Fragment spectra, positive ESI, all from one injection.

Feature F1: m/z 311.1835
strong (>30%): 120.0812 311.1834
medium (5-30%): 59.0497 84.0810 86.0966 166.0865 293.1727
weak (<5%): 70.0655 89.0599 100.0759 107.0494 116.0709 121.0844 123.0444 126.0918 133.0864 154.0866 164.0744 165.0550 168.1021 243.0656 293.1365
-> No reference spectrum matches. Formula: undetermined. Losses from the precursor: H2O to 293.1727. Low-mass fragments fit 120.0812 C8H10N+, 116.0709 C5H10NO2+, 107.0494 C7H7O+, 100.0759 C5H10NO+, 89.0599 C4H9O2+, 86.0966 C5H12N+, 84.0810 C5H10N+, 70.0655 C4H8N+, 59.0497 C3H7O+. Commonly read as 120.0812 (phenylalanine immonium), 86.0966 (leucine or isoleucine immonium), 84.0810 (lysine or pipecolate immonium), though other structures fit.

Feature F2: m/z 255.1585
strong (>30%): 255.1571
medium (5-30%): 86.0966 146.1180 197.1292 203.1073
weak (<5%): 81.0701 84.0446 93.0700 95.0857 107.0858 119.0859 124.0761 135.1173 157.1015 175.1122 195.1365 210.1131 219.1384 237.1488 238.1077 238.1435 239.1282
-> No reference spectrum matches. Formula: undetermined. Losses from the precursor: H2O to 237.1488, 2 H2O to 219.1384, C2H4O2 to 195.1365. Low-mass fragments fit 146.1180 C7H16NO2+, 135.1173 C10H15+, 119.0859 C9H11+, 107.0858 C8H11+, 95.0857 C7H11+, 93.0700 C7H9+, 86.0966 C5H12N+, 81.0701 C6H9+. Commonly read as 86.0966 (leucine or isoleucine immonium), though other structures fit.

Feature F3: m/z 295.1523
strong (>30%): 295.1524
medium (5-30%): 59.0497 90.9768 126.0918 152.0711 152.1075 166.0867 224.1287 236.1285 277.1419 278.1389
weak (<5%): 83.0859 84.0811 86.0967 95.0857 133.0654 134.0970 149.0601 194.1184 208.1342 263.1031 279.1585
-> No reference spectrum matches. Formula: undetermined. Losses from the precursor: H2O to 277.1419. Low-mass fragments fit 152.1075 C9H14NO+, 134.0970 C9H12N+, 126.0918 C7H12NO+, 95.0857 C7H11+, 86.0967 C5H12N+, 84.0811 C5H10N+, 83.0859 C6H11+, 59.0497 C3H7O+. Commonly read as 86.0967 (leucine or isoleucine immonium), though other structures fit.

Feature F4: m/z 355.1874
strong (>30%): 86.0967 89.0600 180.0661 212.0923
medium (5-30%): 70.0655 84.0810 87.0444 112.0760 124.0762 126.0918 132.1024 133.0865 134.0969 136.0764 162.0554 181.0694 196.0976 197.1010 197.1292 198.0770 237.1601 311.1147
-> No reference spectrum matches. Formula candidates: C17H27N2O6+, score 0.86. Under C17H27N2O6+: peaks explained: 237.1601 C13H21N2O2+, 212.0923 C10H14NO4+, 198.0770 C9H12NO4+, 197.1292 C10H17N2O2+, 196.0976 C10H14NO3+, 180.0661 C9H10NO3+, 162.0554 C9H8NO2+, 136.0764 C8H10NO+, 134.0969 C9H12N+, 133.0865 C6H13O3+, 132.1024 C6H14NO2+, 126.0918 C7H12NO+, 124.0762 C7H10NO+, 112.0760 C6H10NO+, 89.0600 C4H9O2+, 87.0444 C4H7O2+, 86.0967 C5H12N+, 84.0810 C5H10N+, 70.0655 C4H8N+.

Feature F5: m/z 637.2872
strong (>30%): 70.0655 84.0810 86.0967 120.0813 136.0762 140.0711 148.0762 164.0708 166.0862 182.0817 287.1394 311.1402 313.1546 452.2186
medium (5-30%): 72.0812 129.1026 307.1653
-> Tentative composition C33H41N4O9+. Confidence 0.63.
Peaks: m/z 70.0655 C4H8N+; m/z 72.0812 C4H10N+; m/z 84.0810 C5H10N+; m/z 86.0967 C5H12N+; m/z 120.0813 C8H10N+; m/z 129.1026 C6H13N2O+; m/z 136.0762 C8H10NO+; m/z 140.0711 C7H10NO2+; m/z 148.0762 C9H10NO+; m/z 164.0708 C9H10NO2+; m/z 166.0862 C9H12NO2+; m/z 182.0817 C9H12NO3+; m/z 287.1394 C16H19N2O3+; m/z 307.1653 C16H23N2O4+; m/z 311.1402 C18H19N2O3+; m/z 313.1546 C18H21N2O3+; m/z 452.2186 C25H30N3O5+

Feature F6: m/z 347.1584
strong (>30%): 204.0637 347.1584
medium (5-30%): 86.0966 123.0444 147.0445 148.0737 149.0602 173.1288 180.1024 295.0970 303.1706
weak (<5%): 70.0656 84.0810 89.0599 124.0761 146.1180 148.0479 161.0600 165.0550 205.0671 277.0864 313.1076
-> Tentative composition C16H24N2NaO5+. This ion alone may not settle the call. Confidence 0.79.
Peaks: m/z 70.0656 C4H8N+; m/z 84.0810 C5H10N+; m/z 86.0966 C5H12N+; m/z 89.0599 C4H9O2+; m/z 123.0444 C7H7O2+; m/z 124.0761 C7H10NO+; m/z 146.1180 C7H16NO2+; m/z 147.0445 C9H7O2+; m/z 148.0737 C7H11NNaO+; m/z 149.0602 C9H9O2+; m/z 161.0600 C10H9O2+; m/z 165.0550 C9H9O3+; m/z 173.1288 C8H17N2O2+; m/z 180.1024 C10H14NO2+; m/z 204.0637 C9H11NNaO3+; m/z 347.1584 C16H24N2NaO5+ (precursor)

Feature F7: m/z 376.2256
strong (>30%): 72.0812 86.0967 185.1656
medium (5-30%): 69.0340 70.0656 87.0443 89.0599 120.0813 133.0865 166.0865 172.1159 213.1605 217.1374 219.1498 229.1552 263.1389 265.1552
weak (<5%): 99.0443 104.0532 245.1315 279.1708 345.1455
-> Tentative composition C20H30N3O4+. Confidence 0.69.
Peaks: m/z 69.0340 C4H5O+; m/z 70.0656 C4H8N+; m/z 72.0812 C4H10N+; m/z 86.0967 C5H12N+; m/z 87.0443 C4H7O2+; m/z 99.0443 C5H7O2+; m/z 120.0813 C8H10N+; m/z 166.0865 C9H12NO2+; m/z 185.1656 C10H21N2O+; m/z 213.1605 C11H21N2O2+; m/z 219.1498 C13H19N2O+; m/z 229.1552 C11H21N2O3+; m/z 263.1389 C14H19N2O3+; m/z 265.1552 C14H21N2O3+; m/z 279.1708 C15H23N2O3+ loss of C5H7NO

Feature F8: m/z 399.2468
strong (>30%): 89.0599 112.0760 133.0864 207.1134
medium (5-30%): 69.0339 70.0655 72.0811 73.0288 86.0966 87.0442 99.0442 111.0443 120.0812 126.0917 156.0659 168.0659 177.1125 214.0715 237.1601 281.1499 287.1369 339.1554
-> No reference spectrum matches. Formula: undetermined. Low-mass fragments fit 168.0659 C8H10NO3+, 156.0659 C7H10NO3+, 133.0864 C6H13O3+, 126.0917 C7H12NO+, 120.0812 C8H10N+, 112.0760 C6H10NO+, 111.0443 C6H7O2+, 99.0442 C5H7O2+, 89.0599 C4H9O2+, 87.0442 C4H7O2+, 86.0966 C5H12N+, 73.0288 C3H5O2+, 72.0811 C4H10N+, 70.0655 C4H8N+, 69.0339 C4H5O+. Commonly read as 133.0864 (polyethylene glycol unit), 120.0812 (phenylalanine immonium), 89.0599 (polyethylene glycol unit), though other structures fit.

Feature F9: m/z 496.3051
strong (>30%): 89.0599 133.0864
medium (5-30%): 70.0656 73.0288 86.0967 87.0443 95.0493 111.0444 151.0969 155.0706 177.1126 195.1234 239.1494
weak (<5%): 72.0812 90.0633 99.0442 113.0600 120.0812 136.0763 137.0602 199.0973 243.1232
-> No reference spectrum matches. Formula candidates: C23H47NO8P+, score 0.25. Low-mass fragments fit 155.0706 C8H11O3+, 151.0969 C6H15O4+, 133.0864 C6H13O3+, 111.0444 C6H7O2+, 95.0493 C6H7O+, 89.0599 C4H9O2+, 87.0443 C4H7O2+, 86.0967 C5H12N+, 73.0288 C3H5O2+, 70.0656 C4H8N+. Commonly read as 133.0864 (polyethylene glycol unit), 89.0599 (polyethylene glycol unit), though other structures fit.

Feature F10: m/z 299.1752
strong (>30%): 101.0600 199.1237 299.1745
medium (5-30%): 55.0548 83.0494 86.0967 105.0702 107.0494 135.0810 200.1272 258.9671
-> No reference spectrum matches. Formula candidates: C18H23N2O2+, score 0.48. Low-mass fragments fit 135.0810 C9H11O+, 107.0494 C7H7O+, 105.0702 C8H9+, 101.0600 C5H9O2+, 86.0967 C5H12N+, 83.0494 C5H7O+, 55.0548 C4H7+. Commonly read as 86.0967 (leucine or isoleucine immonium), though other structures fit.

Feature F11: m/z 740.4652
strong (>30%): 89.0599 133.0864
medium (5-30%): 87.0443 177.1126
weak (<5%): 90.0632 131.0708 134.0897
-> Likely HO-PEG16-OH, OCCOCCOCCOCCOCCOCCOCCOCCOCCOCCOCCOCCOCCOCCOCCOCCO (C32H66O17, [M+NH4]+). Class: Organooxygen compounds. Confidence 0.84.
Peaks: m/z 87.0443 C4H7O2+; m/z 89.0599 C4H9O2+ (piece *CCOCCO); m/z 131.0708 C6H11O3+; m/z 133.0864 C6H13O3+ (piece *CCOCCOCCO); m/z 177.1126 C8H17O4+ (piece *CCOCCOCCOCCO)
Chance of each structure for C32H66O17 [M+NH4]+: HO-PEG16-OH, OCCOCCOCCOCCOCCOCCOCCOCCOCCOCCOCCOCCOCCOCCOCCOCCO (0.84); not listed (0.16)

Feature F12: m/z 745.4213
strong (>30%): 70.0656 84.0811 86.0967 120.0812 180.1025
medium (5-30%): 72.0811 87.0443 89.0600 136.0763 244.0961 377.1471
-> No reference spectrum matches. Formula: undetermined. Low-mass fragments fit 136.0763 C8H10NO+, 120.0812 C8H10N+, 89.0600 C4H9O2+, 87.0443 C4H7O2+, 86.0967 C5H12N+, 84.0811 C5H10N+, 72.0811 C4H10N+, 70.0656 C4H8N+. Commonly read as 136.0763 (tyrosine immonium), 120.0812 (phenylalanine immonium), 86.0967 (leucine or isoleucine immonium), though other structures fit.

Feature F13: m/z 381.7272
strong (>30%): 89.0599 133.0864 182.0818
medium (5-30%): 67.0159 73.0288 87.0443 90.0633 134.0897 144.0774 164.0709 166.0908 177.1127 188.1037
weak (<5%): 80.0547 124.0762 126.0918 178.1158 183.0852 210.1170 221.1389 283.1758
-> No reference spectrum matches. Formula: undetermined. Low-mass fragments fit 144.0774 C5H10N3O2+, 133.0864 C6H13O3+, 89.0599 C4H9O2+, 87.0443 C4H7O2+, 73.0288 C3H5O2+. Commonly read as 133.0864 (polyethylene glycol unit), 89.0599 (polyethylene glycol unit), though other structures fit.

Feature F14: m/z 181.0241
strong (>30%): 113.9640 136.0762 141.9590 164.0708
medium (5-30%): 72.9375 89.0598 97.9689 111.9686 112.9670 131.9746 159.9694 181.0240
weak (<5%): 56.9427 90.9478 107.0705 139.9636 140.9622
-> Reads as inorganic or metal-containing ion. Confidence 0.80.

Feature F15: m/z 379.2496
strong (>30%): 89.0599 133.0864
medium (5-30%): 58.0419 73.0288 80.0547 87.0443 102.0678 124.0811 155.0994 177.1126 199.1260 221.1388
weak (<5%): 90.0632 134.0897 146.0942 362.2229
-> Tentative composition C22H35O5+. Confidence 0.74.
Peaks: m/z 73.0288 C3H5O2+; m/z 87.0443 C4H7O2+

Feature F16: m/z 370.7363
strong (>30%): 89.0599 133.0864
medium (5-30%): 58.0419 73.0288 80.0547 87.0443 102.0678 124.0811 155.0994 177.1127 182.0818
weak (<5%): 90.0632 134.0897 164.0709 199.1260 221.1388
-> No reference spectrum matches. Formula: undetermined. Low-mass fragments fit 133.0864 C6H13O3+, 89.0599 C4H9O2+, 87.0443 C4H7O2+, 73.0288 C3H5O2+. Commonly read as 133.0864 (polyethylene glycol unit), 89.0599 (polyethylene glycol unit), though other structures fit.

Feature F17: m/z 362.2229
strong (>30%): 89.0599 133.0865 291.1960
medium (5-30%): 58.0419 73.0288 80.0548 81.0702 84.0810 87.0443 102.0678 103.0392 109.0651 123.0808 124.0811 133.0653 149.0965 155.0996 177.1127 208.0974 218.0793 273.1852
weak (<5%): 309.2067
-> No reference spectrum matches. Formula: undetermined. Low-mass fragments fit 149.0965 C10H13O+, 133.0865 C6H13O3+, 123.0808 C8H11O+, 109.0651 C7H9O+, 103.0392 C4H7O3+, 89.0599 C4H9O2+, 87.0443 C4H7O2+, 84.0810 C5H10N+, 81.0702 C6H9+, 73.0288 C3H5O2+. Commonly read as 133.0865 (polyethylene glycol unit), 89.0599 (polyethylene glycol unit), though other structures fit.

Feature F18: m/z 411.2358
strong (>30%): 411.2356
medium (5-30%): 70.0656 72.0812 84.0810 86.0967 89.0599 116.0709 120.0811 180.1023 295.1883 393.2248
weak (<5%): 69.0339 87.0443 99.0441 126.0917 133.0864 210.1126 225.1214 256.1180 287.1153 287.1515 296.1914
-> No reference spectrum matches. Formula: undetermined. Losses from the precursor: H2O to 393.2248. Low-mass fragments fit 133.0864 C6H13O3+, 126.0917 C7H12NO+, 120.0811 C8H10N+, 116.0709 C5H10NO2+, 99.0441 C5H7O2+, 89.0599 C4H9O2+, 87.0443 C4H7O2+, 86.0967 C5H12N+, 84.0810 C5H10N+, 72.0812 C4H10N+, 70.0656 C4H8N+, 69.0339 C4H5O+. Commonly read as 133.0864 (polyethylene glycol unit), 120.0811 (phenylalanine immonium), 89.0599 (polyethylene glycol unit), though other structures fit.

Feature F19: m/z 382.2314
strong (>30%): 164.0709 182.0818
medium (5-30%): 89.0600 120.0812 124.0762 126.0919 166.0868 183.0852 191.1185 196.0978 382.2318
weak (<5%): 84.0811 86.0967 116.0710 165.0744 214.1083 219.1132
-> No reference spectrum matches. Formula: undetermined. Low-mass fragments fit 166.0868 C9H12NO2+, 126.0919 C7H12NO+, 124.0762 C7H10NO+, 120.0812 C8H10N+, 89.0600 C4H9O2+. Commonly read as 120.0812 (phenylalanine immonium), though other structures fit.

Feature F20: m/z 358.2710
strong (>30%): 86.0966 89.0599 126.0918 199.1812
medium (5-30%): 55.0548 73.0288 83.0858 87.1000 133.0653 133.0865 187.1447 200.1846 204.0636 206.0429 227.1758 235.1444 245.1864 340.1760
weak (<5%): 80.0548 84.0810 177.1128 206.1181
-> Tentatively Leu-Leu-Ile, CCC(C)C(NC(=O)C(CC(C)C)NC(=O)C(N)CC(C)C)C(=O)O or a related isomer (C18H35N3O4, [M+H]+). Confidence 0.51.
Peaks: m/z 55.0548 C4H7+; m/z 73.0288 C3H5O2+; m/z 83.0858 C6H11+; m/z 84.0810 C5H10N+; m/z 86.0966 C5H12N+; m/z 126.0918 C7H12NO+; m/z 133.0653 C9H9O+; m/z 187.1447 C9H19N2O2+; m/z 199.1812 C11H23N2O+; m/z 227.1758 C12H23N2O2+; m/z 245.1864 C12H25N2O3+

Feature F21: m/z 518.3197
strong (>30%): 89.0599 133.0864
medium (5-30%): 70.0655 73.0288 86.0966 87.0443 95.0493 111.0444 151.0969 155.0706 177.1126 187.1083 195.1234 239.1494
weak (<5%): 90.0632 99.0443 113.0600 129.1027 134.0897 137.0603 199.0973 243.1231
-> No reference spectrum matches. Formula: undetermined. Low-mass fragments fit 155.0706 C8H11O3+, 151.0969 C6H15O4+, 133.0864 C6H13O3+, 111.0444 C6H7O2+, 95.0493 C6H7O+, 89.0599 C4H9O2+, 87.0443 C4H7O2+, 86.0966 C5H12N+, 73.0288 C3H5O2+, 70.0655 C4H8N+. Commonly read as 133.0864 (polyethylene glycol unit), 89.0599 (polyethylene glycol unit), though other structures fit.

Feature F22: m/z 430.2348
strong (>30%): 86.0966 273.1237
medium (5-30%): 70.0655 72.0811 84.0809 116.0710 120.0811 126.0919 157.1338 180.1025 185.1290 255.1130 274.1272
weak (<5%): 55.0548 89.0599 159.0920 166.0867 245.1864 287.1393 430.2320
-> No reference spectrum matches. Formula candidates: C23H32N3O5+, score 0.36. Low-mass fragments fit 157.1338 C8H17N2O+, 126.0919 C7H12NO+, 120.0811 C8H10N+, 116.0710 C5H10NO2+, 86.0966 C5H12N+, 84.0809 C5H10N+, 72.0811 C4H10N+, 70.0655 C4H8N+. Commonly read as 86.0966 (leucine or isoleucine immonium), though other structures fit.
